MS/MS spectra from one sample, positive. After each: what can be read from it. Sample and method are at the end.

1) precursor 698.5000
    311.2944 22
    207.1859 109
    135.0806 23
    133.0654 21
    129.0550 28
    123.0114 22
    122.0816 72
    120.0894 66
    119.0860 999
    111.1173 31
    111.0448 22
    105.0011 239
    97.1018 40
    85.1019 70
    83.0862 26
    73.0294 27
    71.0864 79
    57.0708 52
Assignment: Fragments with one fitting formula: 122.0816 C4H12NO3+, 119.0860 C9H11+, 85.1019 C6H13+, 71.0864 C5H11+, 57.0708 C4H9+. Formula: undetermined. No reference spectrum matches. RT = 1388 s

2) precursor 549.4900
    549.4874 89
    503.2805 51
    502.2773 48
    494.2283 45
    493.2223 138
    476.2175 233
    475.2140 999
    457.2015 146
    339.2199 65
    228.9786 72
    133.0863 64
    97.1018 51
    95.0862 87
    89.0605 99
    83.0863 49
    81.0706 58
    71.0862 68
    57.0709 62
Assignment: Ion formula probably C35H65O4+. A better scan would help confirm this. Much of the strong signal is not assigned to this ion. RT = 1418 s

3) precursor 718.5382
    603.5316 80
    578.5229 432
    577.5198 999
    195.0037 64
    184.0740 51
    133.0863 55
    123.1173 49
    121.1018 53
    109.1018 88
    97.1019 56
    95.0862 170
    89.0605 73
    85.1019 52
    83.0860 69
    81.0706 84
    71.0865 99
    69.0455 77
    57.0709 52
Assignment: Precursor loses C2H8NO4P to 577.5198. Composition C39H77NO8P+; not identified further. Class: Glycerophospholipids. A better scan would help confirm this. RT = 1400 s

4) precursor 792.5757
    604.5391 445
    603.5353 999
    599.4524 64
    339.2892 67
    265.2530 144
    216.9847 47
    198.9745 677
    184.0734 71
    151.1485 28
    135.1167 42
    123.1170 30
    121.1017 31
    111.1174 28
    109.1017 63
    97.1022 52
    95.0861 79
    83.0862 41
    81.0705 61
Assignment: Ion formula probably C42H83NO10P+. Class: Glycerophospholipids. RT = 1402 s

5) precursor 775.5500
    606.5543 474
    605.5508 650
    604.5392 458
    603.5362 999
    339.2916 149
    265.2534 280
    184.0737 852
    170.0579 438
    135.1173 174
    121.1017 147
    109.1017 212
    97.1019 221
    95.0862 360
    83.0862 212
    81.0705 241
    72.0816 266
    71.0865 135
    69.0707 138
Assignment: Fragments with one fitting formula: 135.1173 C10H15+, 121.1017 C9H13+, 109.1017 C8H13+, 97.1019 C7H13+, 95.0862 C7H11+, 83.0862 C6H11+, 81.0705 C6H9+, 72.0816 C4H10N+. Formula: undetermined. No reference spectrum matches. RT = 1414 s

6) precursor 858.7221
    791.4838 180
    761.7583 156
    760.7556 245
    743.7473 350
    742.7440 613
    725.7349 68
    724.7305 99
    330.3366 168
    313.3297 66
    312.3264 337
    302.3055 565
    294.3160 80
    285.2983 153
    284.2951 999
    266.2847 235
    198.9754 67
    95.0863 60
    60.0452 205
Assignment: Fragments with one fitting formula: 95.0863 C7H11+, 60.0452 C2H6NO+. Formula: undetermined. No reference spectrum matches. RT = 1391 s

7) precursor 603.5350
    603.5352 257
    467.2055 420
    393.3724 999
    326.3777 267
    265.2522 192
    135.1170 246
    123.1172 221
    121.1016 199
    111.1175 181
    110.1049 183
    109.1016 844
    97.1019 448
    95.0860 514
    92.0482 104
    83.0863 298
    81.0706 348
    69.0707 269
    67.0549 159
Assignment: Ion formula probably C39H71O4+. RT = 1409 s

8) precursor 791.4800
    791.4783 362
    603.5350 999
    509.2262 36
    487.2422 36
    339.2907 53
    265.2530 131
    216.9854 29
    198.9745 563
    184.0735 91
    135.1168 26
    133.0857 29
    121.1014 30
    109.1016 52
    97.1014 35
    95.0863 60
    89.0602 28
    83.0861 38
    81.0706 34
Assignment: Fragments with one fitting formula: 109.1016 C8H13+, 95.0863 C7H11+. Formula: undetermined. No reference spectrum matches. RT = 1403 s

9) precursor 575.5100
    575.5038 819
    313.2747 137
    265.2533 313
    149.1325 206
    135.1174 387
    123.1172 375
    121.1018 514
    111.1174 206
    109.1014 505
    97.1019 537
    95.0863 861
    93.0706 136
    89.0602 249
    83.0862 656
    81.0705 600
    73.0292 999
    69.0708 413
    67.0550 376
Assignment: Fragments with one fitting formula: 121.1018 C9H13+, 109.1014 C8H13+, 97.1019 C7H13+, 95.0863 C7H11+, 83.0862 C6H11+, 81.0705 C6H9+, 73.0292 C3H5O2+, 69.0708 C5H9+. Formula: undetermined. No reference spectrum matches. RT = 1455 s

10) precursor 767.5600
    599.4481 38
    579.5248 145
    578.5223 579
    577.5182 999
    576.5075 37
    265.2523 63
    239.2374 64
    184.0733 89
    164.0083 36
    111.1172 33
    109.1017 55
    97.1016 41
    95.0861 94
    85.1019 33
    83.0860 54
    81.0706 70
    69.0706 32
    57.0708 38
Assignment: Fragments with one fitting formula: 109.1017 C8H13+, 95.0861 C7H11+, 83.0860 C6H11+, 81.0706 C6H9+. Formula: undetermined. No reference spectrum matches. RT = 1393 s

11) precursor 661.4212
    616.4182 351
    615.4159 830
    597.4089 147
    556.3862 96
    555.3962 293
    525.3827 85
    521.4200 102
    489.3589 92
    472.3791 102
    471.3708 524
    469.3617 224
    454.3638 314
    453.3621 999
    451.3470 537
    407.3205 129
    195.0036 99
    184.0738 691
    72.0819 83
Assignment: Precursor loses CH2O2 to 615.4159, CH2O2 + H2O to 597.4089. Fragments with one fitting formula: 72.0819 C4H10N+. Candidate ion formulas, none certain: C40H57N2O6+ (97% of fragment height). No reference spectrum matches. RT = 1431 s

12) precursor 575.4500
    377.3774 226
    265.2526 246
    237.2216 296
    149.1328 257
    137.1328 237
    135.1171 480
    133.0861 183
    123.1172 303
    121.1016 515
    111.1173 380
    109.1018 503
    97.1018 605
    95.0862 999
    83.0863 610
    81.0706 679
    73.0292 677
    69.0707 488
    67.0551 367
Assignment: Fragments with one fitting formula: 121.1016 C9H13+, 109.1018 C8H13+, 97.1018 C7H13+, 95.0862 C7H11+, 83.0863 C6H11+, 81.0706 C6H9+, 73.0292 C3H5O2+, 69.0707 C5H9+. Candidate ion formulas, none certain: C32H63O8+ (100% of fragment height). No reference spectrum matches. RT = 1416 s

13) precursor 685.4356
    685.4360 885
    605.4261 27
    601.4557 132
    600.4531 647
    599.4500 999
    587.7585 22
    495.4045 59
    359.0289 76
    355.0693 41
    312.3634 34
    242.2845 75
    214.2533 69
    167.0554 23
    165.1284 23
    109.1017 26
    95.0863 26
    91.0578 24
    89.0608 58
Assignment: Composition C42H63NaO4P+; not identified further. This ion alone may not settle the call. RT = 1400 s

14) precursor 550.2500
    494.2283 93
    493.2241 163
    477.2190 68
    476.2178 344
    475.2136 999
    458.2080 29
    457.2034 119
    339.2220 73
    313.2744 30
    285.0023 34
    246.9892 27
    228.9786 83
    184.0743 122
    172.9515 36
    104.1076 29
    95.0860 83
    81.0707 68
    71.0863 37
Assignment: Fragments with one fitting formula: 95.0860 C7H11+, 81.0707 C6H9+. Formula: undetermined. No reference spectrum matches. RT = 1443 s

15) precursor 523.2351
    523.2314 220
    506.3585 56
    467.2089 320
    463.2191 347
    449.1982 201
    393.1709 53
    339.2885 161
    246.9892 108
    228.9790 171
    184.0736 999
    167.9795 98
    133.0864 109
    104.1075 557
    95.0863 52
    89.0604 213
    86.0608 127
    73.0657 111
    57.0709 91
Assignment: Fragments with one fitting formula: 104.1075 C5H14NO+, 95.0863 C7H11+, 89.0604 C4H9O2+, 86.0608 C4H8NO+, 73.0657 C4H9O+, 57.0709 C4H9+. Formula: undetermined. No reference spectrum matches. RT = 1422 s

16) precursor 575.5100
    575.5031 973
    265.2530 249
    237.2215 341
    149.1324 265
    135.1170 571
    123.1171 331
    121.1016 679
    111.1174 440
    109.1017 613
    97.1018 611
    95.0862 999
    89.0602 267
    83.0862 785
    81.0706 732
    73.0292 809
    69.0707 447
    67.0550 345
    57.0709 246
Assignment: Fragments with one fitting formula: 135.1170 C10H15+, 121.1016 C9H13+, 109.1017 C8H13+, 97.1018 C7H13+, 95.0862 C7H11+, 83.0862 C6H11+, 81.0706 C6H9+, 73.0292 C3H5O2+. Formula: undetermined. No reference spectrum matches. RT = 1424 s

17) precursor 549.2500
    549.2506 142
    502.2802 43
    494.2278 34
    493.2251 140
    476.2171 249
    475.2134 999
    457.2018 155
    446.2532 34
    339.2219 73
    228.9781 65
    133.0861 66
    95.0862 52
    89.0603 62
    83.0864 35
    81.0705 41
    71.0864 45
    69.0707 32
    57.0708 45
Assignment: Fragments with one fitting formula: 95.0862 C7H11+, 89.0603 C4H9O2+. Formula: undetermined. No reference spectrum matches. RT = 1420 s

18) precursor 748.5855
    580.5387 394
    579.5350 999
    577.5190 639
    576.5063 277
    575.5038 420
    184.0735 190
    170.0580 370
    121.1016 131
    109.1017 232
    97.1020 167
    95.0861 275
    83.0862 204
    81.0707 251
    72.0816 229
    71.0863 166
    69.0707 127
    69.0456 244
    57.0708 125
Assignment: Fragments with one fitting formula: 109.1017 C8H13+, 97.1020 C7H13+, 95.0861 C7H11+, 83.0862 C6H11+, 81.0707 C6H9+, 72.0816 C4H10N+, 71.0863 C5H11+, 69.0456 C3H5N2+. Formula: undetermined. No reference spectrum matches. RT = 1395 s

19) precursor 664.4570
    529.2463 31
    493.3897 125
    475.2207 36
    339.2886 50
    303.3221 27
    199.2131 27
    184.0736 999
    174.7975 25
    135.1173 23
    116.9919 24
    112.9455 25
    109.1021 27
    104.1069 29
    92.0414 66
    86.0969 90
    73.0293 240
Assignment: Ion C34H67NO9P+, likely [M+H]+ of C34H66NO9P; structure open. Class: Glycerophospholipids. RT = 1452 s

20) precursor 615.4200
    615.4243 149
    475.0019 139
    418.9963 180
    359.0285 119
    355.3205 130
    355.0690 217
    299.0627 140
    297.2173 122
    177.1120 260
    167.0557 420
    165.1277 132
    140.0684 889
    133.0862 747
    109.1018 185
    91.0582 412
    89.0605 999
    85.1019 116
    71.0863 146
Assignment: Fragments with one fitting formula: 109.1018 C8H13+, 89.0605 C4H9O2+, 85.1019 C6H13+, 71.0863 C5H11+. Formula: undetermined. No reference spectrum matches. RT = 1407 s

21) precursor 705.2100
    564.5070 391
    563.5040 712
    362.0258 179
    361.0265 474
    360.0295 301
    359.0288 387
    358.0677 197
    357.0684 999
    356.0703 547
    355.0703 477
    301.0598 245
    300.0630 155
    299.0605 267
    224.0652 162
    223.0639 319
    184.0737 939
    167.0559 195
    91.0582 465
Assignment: Formula: undetermined. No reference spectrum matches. RT = 1416 s

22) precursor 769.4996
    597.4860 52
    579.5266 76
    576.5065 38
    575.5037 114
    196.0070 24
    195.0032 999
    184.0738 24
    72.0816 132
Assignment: Ion C40H75NaO10P+, likely [M+Na]+ of C40H75O10P; structure open. Class: Glycerophospholipids. RT = 1410 s

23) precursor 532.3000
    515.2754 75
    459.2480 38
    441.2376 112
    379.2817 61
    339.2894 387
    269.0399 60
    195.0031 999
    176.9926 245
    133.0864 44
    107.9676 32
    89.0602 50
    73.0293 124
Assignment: Precursor loses C3H9NO2 to 441.2376. Likely CCCCCCCCC=CCCCCCCCC(=O)OCC(O)COP(=O)(O)OCC(N)CO or a close isomer (C24H48NO8P, [M+Na]+). Class: Glycerophospholipids. RT = 1465 s.
Candidates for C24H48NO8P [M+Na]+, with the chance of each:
  CCCCCCCCC=CCCCCCCCC(=O)OCC(O)COP(=O)(O)OCC(N)CO (70%)
  not listed (30%)

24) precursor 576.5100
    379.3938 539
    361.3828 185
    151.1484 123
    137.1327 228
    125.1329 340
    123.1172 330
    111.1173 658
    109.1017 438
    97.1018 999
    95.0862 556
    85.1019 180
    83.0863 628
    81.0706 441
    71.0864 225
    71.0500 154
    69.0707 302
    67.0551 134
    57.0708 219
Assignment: Fragments with one fitting formula: 125.1329 C9H17+, 123.1172 C9H15+, 111.1173 C8H15+, 109.1017 C8H13+, 97.1018 C7H13+, 95.0862 C7H11+, 83.0863 C6H11+, 81.0706 C6H9+. Candidate ion formulas, none certain: C35H66N3O3+ (100% of fragment height); C40H66NO+ (97% of fragment height). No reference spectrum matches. RT = 1447 s

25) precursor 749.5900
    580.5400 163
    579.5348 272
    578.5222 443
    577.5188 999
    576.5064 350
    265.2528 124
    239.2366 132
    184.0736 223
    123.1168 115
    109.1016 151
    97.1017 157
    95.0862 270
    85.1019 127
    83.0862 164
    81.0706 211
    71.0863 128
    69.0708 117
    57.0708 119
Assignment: Fragments with one fitting formula: 109.1016 C8H13+, 97.1017 C7H13+, 95.0862 C7H11+, 85.1019 C6H13+, 83.0862 C6H11+, 81.0706 C6H9+, 71.0863 C5H11+, 57.0708 C4H9+. Formula: undetermined. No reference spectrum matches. RT = 1444 s

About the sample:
Source: Nostoc punctiforme
Mass spectrometer: Q Exactive
Preparation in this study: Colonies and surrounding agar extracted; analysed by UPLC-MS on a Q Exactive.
Extract: colony and surrounding agar
Genotype: pks2 knockout
Strain: ATCC 29133 (PCC 73102)
Project: Nostoc punctiforme ATCC 29133
